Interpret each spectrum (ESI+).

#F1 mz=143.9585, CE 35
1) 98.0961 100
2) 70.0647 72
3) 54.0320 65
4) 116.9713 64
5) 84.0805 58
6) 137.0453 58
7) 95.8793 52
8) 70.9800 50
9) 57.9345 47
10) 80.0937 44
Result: Reads as inorganic or metal-containing ion. A better scan would help confirm this. Eluted at 7.9 min.

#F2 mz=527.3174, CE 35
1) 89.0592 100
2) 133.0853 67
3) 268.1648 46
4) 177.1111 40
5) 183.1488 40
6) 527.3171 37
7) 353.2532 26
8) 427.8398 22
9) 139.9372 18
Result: No confident formula. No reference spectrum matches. The spectrum may be mixed. Eluted at 7.9 min.

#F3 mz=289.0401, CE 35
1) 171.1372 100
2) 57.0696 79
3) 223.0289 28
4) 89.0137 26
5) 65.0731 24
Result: No confident formula. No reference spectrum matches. Eluted at 8.0 min.

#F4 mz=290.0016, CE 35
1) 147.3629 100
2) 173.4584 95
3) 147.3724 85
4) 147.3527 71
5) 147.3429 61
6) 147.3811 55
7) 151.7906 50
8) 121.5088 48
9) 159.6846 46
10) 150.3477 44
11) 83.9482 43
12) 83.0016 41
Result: Ion formula probably C10H9N3NaO2S2+. This ion alone may not settle the call. Much of the strong signal is not assigned to this ion. Eluted at 8.0 min.

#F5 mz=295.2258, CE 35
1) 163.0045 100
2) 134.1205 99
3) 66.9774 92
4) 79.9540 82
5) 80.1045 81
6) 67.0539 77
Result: Ion formula C18H31O3+; adduct and structure open. A better scan would help confirm this. Much of the strong signal is not assigned to this ion. Eluted at 8.0 min.

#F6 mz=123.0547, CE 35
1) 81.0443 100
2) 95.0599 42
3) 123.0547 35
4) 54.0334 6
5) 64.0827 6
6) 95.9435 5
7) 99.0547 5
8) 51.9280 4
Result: Likely imidazole propionate, O=C(O)CCc1c[nH]cn1 (C6H8N2O2, [M+H-H2O]+). Likely class: Azoles. Eluted at 8.1 min.
Structure candidates for C6H8N2O2 [M+H-H2O]+, most likely first: 80% imidazole propionate, O=C(O)CCc1c[nH]cn1 | 20% not listed
Assigned peaks: 123.0547 precursor | 95.0599 C5H7N2+ loss of CO | 81.0443 C4H5N2+ loss of C2H2O | 54.0334 C3H4N+ loss of C3H3NO

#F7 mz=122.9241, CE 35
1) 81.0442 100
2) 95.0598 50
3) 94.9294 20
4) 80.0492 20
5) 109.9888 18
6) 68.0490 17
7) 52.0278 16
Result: Precursor loses CO to 94.9294. No confident formula. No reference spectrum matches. Eluted at 8.1 min.

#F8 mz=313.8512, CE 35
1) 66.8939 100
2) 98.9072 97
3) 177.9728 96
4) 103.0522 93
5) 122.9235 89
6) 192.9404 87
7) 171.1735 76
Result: Reads as inorganic or metal-containing ion. Eluted at 8.2 min.

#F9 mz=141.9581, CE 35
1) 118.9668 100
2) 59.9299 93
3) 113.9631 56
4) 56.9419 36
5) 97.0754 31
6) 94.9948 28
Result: Reads as inorganic or metal-containing ion. Eluted at 8.3 min.

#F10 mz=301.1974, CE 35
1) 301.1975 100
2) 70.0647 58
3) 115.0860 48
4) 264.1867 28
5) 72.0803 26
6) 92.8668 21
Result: C12H25N6O3+; most likely C12H24N6O3 as [M+H]+. No structure assigned. A better scan would help confirm this. Eluted at 8.3 min.
Assigned peaks: 301.1975 precursor | 115.0860 C5H11N2O+ | 72.0803 C4H10N+ | 70.0647 C4H8N+

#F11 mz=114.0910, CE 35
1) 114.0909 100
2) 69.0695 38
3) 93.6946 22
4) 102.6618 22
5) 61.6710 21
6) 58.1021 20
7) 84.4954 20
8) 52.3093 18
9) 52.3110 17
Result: Ion formula C6H12NO+; adduct and structure open. A better scan would help confirm this. Eluted at 8.4 min.

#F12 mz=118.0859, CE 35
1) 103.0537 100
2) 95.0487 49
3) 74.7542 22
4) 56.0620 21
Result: Ion formula C5H12NO2+; adduct and structure open. Much of the strong signal is not assigned to this ion. Eluted at 8.4 min.

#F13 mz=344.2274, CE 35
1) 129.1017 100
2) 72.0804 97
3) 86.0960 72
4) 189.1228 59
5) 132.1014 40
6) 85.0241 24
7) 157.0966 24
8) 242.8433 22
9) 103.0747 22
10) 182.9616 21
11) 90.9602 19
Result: No confident formula. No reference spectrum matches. Eluted at 8.4 min.

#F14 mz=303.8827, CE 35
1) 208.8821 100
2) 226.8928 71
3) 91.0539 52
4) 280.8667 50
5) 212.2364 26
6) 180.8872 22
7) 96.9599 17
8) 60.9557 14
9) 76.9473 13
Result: Reads as inorganic or metal-containing ion. A better scan would help confirm this. Eluted at 8.4 min.

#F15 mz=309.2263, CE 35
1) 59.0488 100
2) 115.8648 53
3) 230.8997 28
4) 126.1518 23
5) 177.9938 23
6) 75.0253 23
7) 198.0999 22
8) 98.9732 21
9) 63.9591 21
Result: Ion formula probably C15H33O6+. A better scan would help confirm this. Much of the strong signal is not assigned to this ion. The spectrum may be mixed. Eluted at 8.4 min.

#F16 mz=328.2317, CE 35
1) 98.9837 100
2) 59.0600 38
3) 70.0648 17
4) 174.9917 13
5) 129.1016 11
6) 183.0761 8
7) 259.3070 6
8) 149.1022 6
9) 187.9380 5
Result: No confident formula. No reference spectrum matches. The spectrum may be mixed. Eluted at 8.4 min.

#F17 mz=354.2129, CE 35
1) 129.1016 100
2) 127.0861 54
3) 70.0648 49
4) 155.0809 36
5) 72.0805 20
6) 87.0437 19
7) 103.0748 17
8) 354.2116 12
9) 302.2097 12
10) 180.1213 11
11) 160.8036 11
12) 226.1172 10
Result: C16H28N5O4+; most likely C16H27N5O4 as [M+H]+. No structure assigned. A better scan would help confirm this. Eluted at 8.5 min.
Structure candidates for C16H27N5O4 [M+H]+, most likely first: 8% CC(NC(=O)C1CCCN1C(=O)CN)C(=O)NCC(=O)N1CCCC1 (in silico) | 3% CNC(=O)C1CCCN1C(=O)C(C)NC(=O)C1CCCN1C(=O)CN (in silico) | 89% not listed
Assigned peaks: 354.2116 precursor | 226.1172 C10H16N3O3+ | 180.1213 C7H18NO4+ | 155.0809 C7H11N2O2+ | 129.1016 C6H13N2O+ | 127.0861 C6H11N2O+ | 103.0748 C5H11O2+ | 87.0437 C4H7O2+ | 72.0805 C4H10N+ | 70.0648 C4H8N+

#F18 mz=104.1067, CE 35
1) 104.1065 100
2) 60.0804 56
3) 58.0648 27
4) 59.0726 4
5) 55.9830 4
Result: Tentatively Choline, C[N+](C)(C)CCO (C5H14NO, [M]+). Likely class: Organonitrogen compounds. Eluted at 8.5 min.
Structure candidates for C5H14NO [M]+, most likely first: 58% Choline, C[N+](C)(C)CCO | 42% not listed
Assigned peaks: 104.1065 precursor | 60.0804 C3H10N+ loss of C2H4O | 58.0648 C3H8N+ loss of C2H6O

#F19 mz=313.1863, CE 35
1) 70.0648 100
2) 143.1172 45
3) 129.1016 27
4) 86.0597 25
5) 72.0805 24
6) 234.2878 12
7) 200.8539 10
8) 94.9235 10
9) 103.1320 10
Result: C14H25N4O4+; most likely C14H24N4O4 as [M+H]+. No structure assigned. The spectrum may be mixed. Eluted at 8.6 min.
Assigned peaks: 143.1172 C7H15N2O+ | 129.1016 C6H13N2O+ | 86.0597 C4H8NO+ | 72.0805 C4H10N+ | 70.0648 C4H8N+

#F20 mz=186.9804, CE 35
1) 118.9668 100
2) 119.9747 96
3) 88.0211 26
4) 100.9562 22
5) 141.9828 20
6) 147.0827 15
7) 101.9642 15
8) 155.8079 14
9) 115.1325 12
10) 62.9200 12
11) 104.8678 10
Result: Reads as inorganic or metal-containing ion. The spectrum may be mixed. Eluted at 8.7 min.

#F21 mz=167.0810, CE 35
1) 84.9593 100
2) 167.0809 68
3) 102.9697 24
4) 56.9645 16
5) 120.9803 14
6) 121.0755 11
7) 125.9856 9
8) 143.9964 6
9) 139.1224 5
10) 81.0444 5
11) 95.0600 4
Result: Ion formula probably C8H11N2O2+. A better scan would help confirm this. Much of the strong signal is not assigned to this ion. Eluted at 8.7 min.

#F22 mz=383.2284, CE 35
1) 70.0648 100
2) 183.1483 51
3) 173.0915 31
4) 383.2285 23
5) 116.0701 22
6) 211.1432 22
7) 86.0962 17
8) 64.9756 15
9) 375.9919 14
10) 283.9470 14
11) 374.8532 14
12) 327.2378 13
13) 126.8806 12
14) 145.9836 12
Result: No confident formula. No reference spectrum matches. Eluted at 8.8 min.

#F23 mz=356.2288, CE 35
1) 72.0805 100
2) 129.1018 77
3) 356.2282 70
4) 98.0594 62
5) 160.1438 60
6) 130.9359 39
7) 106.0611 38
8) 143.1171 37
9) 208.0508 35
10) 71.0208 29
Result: Ion formula probably C16H30N5O4+. This ion alone may not settle the call. Eluted at 8.8 min.
Assigned peaks: 356.2282 precursor | 160.1438 C7H18N3O+ | 143.1171 C7H15N2O+ | 129.1018 C6H13N2O+ | 98.0594 C5H8NO+ | 72.0805 C4H10N+

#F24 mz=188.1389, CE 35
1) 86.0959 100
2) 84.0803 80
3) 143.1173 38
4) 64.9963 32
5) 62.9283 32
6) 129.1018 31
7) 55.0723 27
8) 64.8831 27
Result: C8H18N3O2+; most likely C8H17N3O2 as [M+H]+. No structure assigned. Likely class: Carboxylic acids and derivatives. Eluted at 8.8 min.
Structure candidates for C8H17N3O2 [M+H]+, most likely first: 8% NCCCCCNC(=O)CNC=O (in silico) | 7% 2-amino-N-(5-formamidopentyl)acetamide, NCC(=O)NCCCCCNC=O | 85% not listed
Assigned peaks: 143.1173 C7H15N2O+ loss of CH3NO | 129.1018 C6H13N2O+ loss of C2H5NO | 86.0959 C5H12N+ | 84.0803 C5H10N+

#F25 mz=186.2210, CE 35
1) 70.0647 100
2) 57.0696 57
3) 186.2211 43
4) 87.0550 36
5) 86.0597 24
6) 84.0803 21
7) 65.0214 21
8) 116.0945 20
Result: Ion formula C12H28N+; adduct and structure open. The spectrum may be mixed. Eluted at 8.8 min.

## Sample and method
Source: Homo sapiens
MS platform: Obitrap ID-X Tribrid
Study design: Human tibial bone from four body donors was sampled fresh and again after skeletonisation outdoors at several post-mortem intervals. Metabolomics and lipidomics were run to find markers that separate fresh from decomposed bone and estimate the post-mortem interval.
Time: 2-10 days (fresh, pre-placement)
Decomposition stage: Fresh
Clinical group: deceased body donor
Method: HILIC, positive ESI, metabolomics
Material: tibial bone
Data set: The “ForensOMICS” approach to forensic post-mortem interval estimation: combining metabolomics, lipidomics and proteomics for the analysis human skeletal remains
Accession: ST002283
